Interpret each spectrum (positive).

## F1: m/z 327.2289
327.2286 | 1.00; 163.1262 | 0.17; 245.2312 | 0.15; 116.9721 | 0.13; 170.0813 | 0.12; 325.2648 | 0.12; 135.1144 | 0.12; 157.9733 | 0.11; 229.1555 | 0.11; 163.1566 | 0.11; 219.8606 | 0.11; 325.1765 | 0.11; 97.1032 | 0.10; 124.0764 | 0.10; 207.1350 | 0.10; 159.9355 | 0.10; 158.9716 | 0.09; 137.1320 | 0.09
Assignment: Tentative composition C20H32NaO2+. This scan alone may not settle the call. Retention time: 710 s.

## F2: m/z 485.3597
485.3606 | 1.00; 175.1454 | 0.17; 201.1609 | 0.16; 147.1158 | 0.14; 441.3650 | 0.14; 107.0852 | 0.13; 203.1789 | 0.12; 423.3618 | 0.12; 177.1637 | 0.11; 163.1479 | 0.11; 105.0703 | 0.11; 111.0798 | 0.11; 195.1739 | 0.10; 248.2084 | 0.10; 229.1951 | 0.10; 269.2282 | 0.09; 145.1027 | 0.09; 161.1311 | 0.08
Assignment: Tentative composition C31H49O4+. This scan alone may not settle the call. Retention time: 624 s.
Assigned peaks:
105.0703 C8H9+
107.0852 C8H11+
111.0798 C7H11O+
147.1158 C11H15+
161.1311 C12H17+
163.1479 C12H19+
177.1637 C13H21+
195.1739 C13H23O+
203.1789 C15H23+
229.1951 C17H25+
269.2282 C20H29+
423.3618 C30H47O+
485.3606 precursor

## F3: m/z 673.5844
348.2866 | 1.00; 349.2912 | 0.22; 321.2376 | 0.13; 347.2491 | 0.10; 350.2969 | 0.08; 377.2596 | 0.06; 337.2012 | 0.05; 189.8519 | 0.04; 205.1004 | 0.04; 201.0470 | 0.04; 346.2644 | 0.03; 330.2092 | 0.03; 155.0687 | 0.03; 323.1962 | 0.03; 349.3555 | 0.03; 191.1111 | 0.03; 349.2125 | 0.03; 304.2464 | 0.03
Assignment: The ion is C40H78N2NaO4+. This scan alone may not settle the call. Retention time: 663 s.
Assigned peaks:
321.2376 C18H34NaO3+

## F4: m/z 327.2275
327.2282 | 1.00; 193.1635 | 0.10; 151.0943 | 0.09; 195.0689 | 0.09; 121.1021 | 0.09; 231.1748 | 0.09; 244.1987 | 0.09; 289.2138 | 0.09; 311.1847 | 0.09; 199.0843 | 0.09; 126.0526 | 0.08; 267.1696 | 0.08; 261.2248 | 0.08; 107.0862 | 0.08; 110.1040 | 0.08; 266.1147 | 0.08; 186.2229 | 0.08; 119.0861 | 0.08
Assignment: Tentative composition C20H32NaO2+. This scan alone may not settle the call. Retention time: 631 s.

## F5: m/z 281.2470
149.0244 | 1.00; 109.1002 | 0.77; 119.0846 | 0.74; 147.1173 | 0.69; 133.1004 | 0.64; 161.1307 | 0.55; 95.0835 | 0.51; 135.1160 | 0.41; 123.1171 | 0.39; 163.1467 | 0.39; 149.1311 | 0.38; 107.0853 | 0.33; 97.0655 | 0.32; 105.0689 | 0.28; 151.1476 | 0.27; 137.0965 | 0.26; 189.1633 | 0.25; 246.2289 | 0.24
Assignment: The ion is C18H33O2+. Retention time: 709 s.
Assigned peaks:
95.0835 C7H11+
97.0655 C6H9O+
105.0689 C8H9+
107.0853 C8H11+
109.1002 C8H13+
119.0846 C9H11+
123.1171 C9H15+
133.1004 C10H13+
135.1160 C10H15+
137.0965 C9H13O+
147.1173 C11H15+
149.1311 C11H17+
151.1476 C11H19+
163.1467 C12H19+

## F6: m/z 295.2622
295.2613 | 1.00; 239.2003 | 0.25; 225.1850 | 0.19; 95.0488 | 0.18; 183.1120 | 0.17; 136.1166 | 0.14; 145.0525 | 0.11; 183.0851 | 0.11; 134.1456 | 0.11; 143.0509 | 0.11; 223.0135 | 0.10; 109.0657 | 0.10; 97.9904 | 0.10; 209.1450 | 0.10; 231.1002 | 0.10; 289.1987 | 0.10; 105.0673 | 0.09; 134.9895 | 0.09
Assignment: Tentative composition C19H35O2+. Retention time: 632 s.

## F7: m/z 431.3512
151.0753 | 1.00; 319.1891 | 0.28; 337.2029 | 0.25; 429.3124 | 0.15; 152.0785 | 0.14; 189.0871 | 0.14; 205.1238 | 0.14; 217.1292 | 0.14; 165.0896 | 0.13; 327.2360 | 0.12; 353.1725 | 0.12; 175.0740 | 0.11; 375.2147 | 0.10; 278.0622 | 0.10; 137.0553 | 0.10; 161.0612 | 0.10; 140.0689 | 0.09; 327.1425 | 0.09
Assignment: Tentative composition C28H47O3+. Much of the strong signal is not assigned to this ion. Retention time: 656 s.

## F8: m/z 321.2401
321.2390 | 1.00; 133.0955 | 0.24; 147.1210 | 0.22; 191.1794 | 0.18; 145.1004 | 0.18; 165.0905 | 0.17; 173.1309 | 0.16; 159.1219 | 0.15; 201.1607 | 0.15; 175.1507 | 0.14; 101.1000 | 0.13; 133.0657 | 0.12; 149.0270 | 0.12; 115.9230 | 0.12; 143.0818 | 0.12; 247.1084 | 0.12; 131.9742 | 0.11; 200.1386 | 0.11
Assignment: Tentative composition C20H33O3+. This scan alone may not settle the call. Much of the strong signal is not assigned to this ion. Retention time: 636 s.

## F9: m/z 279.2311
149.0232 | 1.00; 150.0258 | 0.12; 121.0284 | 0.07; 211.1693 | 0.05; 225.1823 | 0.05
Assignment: Tentative composition C18H31O2+. Another ion of the same compound would help confirm this. Much of the strong signal is not assigned to this ion. Retention time: 604 s.

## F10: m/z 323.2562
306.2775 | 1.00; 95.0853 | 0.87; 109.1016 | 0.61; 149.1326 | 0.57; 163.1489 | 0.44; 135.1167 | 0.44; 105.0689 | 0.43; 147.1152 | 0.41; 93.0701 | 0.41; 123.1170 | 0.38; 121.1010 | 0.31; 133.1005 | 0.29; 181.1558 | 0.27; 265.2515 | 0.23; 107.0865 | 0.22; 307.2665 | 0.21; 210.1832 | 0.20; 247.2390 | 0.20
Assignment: The ion is C20H35O3+. This scan alone may not settle the call. Retention time: 617 s.
Assigned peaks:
93.0701 C7H9+
95.0853 C7H11+
105.0689 C8H9+
107.0865 C8H11+
109.1016 C8H13+
121.1010 C9H13+
123.1170 C9H15+
133.1005 C10H13+
135.1167 C10H15+
147.1152 C11H15+
149.1326 C11H17+
163.1489 C12H19+
247.2390 C18H31+
265.2515 C18H33O+

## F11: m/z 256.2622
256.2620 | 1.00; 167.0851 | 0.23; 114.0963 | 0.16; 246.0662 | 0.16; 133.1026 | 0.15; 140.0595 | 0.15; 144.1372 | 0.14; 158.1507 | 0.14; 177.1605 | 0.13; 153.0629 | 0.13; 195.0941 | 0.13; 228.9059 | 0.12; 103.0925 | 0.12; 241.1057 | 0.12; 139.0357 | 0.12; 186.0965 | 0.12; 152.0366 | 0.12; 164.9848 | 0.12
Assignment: Tentative composition C16H34NO+. This scan alone may not settle the call. Much of the strong signal is not assigned to this ion. Retention time: 680 s.

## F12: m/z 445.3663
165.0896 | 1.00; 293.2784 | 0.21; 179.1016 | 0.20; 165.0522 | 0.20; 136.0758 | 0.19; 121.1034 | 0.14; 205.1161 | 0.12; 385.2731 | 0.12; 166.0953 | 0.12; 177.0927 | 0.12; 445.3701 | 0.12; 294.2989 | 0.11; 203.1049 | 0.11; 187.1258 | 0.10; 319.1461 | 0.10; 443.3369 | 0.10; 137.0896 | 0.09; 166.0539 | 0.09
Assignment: Tentative composition C29H49O3+. Much of the strong signal is not assigned to this ion. Retention time: 677 s.

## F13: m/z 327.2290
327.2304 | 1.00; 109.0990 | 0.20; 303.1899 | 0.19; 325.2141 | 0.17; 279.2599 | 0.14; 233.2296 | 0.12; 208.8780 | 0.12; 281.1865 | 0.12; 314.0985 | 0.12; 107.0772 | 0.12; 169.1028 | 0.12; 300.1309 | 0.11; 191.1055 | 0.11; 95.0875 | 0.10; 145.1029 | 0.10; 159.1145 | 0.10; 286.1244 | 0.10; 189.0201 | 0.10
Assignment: Tentative composition C20H32NaO2+. This scan alone may not settle the call. Retention time: 673 s.

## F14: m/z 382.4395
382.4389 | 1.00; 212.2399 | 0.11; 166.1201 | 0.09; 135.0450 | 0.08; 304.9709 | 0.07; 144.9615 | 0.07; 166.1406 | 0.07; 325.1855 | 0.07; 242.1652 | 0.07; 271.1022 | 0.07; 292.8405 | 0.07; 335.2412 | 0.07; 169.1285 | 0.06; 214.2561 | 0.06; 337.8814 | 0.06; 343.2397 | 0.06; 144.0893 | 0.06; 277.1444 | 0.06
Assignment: Tentative composition C26H56N+. This scan alone may not settle the call. Retention time: 730 s.

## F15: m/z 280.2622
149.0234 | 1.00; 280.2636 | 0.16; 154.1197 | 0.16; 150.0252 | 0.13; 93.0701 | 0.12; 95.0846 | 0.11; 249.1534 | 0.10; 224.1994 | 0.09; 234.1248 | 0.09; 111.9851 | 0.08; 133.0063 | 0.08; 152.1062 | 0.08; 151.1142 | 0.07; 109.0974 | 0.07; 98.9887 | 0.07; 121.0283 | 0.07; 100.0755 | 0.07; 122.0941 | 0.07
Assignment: Tentative composition C18H34NO+. This scan alone may not settle the call. Much of the strong signal is not assigned to this ion. Retention time: 679 s.

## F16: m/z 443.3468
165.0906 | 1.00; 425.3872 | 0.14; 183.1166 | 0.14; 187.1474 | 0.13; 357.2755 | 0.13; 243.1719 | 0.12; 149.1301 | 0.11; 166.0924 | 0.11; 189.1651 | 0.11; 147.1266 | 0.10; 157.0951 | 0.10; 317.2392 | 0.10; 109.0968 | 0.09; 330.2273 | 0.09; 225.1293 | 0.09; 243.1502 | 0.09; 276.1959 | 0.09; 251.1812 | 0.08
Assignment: Tentative composition C29H47O3+. This scan alone may not settle the call. Retention time: 653 s.
Candidates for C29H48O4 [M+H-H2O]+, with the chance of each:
13'-carboxy-alpha-tocopherol, Cc1c(C)c2c(c(C)c1O)CCC(C)(CCCC(C)CCCC(C)CCCC(C)C(=O)O)O2 12%
not listed 88%
Assigned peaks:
165.0906 C10H13O2+
183.1166 C14H15+
187.1474 C14H19+
189.1651 C14H21+
243.1719 C17H23O+
357.2755 C24H37O2+

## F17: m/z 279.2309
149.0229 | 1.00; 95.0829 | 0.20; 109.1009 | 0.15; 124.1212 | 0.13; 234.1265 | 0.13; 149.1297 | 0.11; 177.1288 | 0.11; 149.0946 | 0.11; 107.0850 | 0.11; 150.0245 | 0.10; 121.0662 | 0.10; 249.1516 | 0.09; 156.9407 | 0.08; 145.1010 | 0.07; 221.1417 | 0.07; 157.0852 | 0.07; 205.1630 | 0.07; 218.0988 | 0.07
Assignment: The ion is C18H31O2+. This scan alone may not settle the call. Much of the strong signal is not assigned to this ion. Retention time: 666 s.

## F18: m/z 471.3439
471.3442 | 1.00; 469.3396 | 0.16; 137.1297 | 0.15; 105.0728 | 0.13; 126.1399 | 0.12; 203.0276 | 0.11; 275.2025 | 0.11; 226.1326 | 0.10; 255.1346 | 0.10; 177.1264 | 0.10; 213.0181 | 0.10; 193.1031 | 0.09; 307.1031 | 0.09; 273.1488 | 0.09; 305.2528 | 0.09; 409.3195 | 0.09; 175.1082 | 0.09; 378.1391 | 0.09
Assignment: Tentative composition C30H47O4+. This scan alone may not settle the call. Retention time: 648 s.

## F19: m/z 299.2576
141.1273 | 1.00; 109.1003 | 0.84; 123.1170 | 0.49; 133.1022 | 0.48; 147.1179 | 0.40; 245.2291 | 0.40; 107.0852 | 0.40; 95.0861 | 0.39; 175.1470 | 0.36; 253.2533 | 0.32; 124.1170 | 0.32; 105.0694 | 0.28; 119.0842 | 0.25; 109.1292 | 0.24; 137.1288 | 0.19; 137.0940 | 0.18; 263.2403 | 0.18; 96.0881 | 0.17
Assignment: Tentatively 10-Oxooctadecanoic acid, CCCCCCCCC(=O)CCCCCCCCC(=O)O (C18H34O3, [M+H]+). Retention time: 636 s.
Candidates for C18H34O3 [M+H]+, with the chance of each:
10-Oxooctadecanoic acid, CCCCCCCCC(=O)CCCCCCCCC(=O)O 58%
FA 18:1+1O, CCCCCCCCC1OC1CCCCCCCC(=O)O 4%
not listed 38%
Assigned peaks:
95.0861 C7H11+
105.0694 C8H9+
107.0852 C8H11+
109.1003 C8H13+
119.0842 C9H11+
123.1170 C9H15+
133.1022 C10H13+
137.0940 C9H13O+
141.1273 C9H17O+
147.1179 C11H15+
253.2533 C17H33O+

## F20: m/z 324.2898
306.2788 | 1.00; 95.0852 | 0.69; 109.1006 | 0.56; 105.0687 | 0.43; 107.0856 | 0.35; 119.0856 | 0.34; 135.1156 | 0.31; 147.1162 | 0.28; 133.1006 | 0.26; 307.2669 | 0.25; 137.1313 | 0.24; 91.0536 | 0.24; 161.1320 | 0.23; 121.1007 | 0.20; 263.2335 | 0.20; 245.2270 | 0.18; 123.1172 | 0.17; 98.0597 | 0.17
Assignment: A weak lead: NAE 18:2, C20H37NO2, [M+H]+. Retention time: 612 s.
Assigned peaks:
91.0536 C7H7+
95.0852 C7H11+
98.0597 C5H8NO+
105.0687 C8H9+
107.0856 C8H11+
109.1006 C8H13+
119.0856 C9H11+
121.1007 C9H13+
123.1172 C9H15+
133.1006 C10H13+
135.1156 C10H15+
137.1313 C10H17+
147.1162 C11H15+
161.1320 C12H17+
245.2270 C18H29+
263.2335 C18H31O+
306.2788 C20H36NO+

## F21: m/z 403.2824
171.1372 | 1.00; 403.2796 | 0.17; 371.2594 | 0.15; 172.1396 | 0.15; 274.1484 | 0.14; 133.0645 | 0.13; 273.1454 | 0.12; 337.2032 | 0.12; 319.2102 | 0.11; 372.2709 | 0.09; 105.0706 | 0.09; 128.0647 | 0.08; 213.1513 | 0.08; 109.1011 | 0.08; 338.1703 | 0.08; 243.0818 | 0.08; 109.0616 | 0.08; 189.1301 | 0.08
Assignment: Tentative composition C25H39O4+. This scan alone may not settle the call. Retention time: 716 s.
Assigned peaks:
105.0706 C8H9+
109.1011 C8H13+
133.0645 C9H9O+
171.1372 C10H19O2+
273.1454 C17H21O3+
371.2594 C24H35O3+
403.2796 precursor

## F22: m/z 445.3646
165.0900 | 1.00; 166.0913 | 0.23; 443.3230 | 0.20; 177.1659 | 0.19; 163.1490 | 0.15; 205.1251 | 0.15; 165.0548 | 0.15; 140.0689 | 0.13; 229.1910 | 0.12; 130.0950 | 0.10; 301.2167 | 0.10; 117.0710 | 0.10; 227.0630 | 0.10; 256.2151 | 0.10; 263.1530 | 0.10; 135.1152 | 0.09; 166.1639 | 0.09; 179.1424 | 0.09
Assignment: Likely formula C29H48O3 ([M+H]+, ion C29H49O3+). This scan alone may not settle the call. Retention time: 645 s.
Assigned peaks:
117.0710 C9H9+
135.1152 C10H15+
163.1490 C12H19+
165.0548 C9H9O3+
165.0900 C10H13O2+
179.1424 C12H19O+
301.2167 C20H29O2+

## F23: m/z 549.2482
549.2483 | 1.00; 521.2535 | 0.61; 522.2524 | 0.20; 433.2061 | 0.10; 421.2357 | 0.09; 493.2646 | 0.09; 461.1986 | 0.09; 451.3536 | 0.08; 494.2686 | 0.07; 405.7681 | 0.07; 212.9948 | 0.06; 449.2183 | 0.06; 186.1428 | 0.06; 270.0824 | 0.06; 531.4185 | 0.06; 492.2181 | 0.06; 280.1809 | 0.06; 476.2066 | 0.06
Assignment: Precursor loses CO to 521.2535. No confident formula. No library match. Retention time: 685 s.

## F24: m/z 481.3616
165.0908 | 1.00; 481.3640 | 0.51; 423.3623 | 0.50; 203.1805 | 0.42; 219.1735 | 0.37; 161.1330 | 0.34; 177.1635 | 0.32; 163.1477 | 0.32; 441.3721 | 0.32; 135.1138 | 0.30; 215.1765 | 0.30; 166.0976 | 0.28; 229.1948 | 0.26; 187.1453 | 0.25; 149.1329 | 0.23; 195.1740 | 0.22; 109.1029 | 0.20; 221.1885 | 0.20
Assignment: Likely formula C30H50O3 ([M+Na]+, ion C30H50NaO3+). Retention time: 631 s.
Assigned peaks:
149.1329 C11H17+
161.1330 C12H17+
163.1477 C12H19+
165.0908 C10H13O2+
177.1635 C13H21+
195.1740 C13H23O+
203.1805 C15H23+
229.1948 C17H25+
481.3640 precursor

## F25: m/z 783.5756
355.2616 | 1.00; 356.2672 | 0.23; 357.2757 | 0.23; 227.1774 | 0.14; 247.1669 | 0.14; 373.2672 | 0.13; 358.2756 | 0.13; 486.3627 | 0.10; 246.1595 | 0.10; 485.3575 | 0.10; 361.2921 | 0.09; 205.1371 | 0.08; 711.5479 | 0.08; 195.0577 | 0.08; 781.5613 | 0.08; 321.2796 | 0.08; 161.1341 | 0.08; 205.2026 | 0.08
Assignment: Tentative composition C48H79O8+. This scan alone may not settle the call. Retention time: 727 s.
Candidates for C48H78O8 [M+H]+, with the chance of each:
CC(CCC(=O)OC1CCC2(C)C(C1)CC(O)C1C2CC(O)C2(C)C(C(C)CCC(=O)O)CCC12)C1CCC2C3CCC4CC(O)CCC4(C)C3CC(O)C12C 22%
CC(CCC(=O)OC1CCC2(C)C(C1)CC(O)C1C2CC(O)C2(C)C(C(C)CCC(=O)O)CCC12)C1CCC2C3C(O)CC4CC(O)CCC4(C)C3CCC12C 3%
CC(CCC(=O)O)C1CCC2C3C(O)CC4CC(OC(=O)CCC(C)C5CCC6C7C(O)CC8CC(O)CCC8(C)C7CC(O)C56C)CCC4(C)C3CCC12C 3%
not listed 72%
Assigned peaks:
227.1774 C17H23+
247.1669 C16H23O2+
321.2796 C21H37O2+
355.2616 C24H35O2+
357.2757 C24H37O2+
361.2921 C20H41O5+
485.3575 C31H49O4+
711.5479 C45H75O6+

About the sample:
Organisms in the study include: Homo sapiens, Rattus norvegicus
Instrument: maXis
Preparation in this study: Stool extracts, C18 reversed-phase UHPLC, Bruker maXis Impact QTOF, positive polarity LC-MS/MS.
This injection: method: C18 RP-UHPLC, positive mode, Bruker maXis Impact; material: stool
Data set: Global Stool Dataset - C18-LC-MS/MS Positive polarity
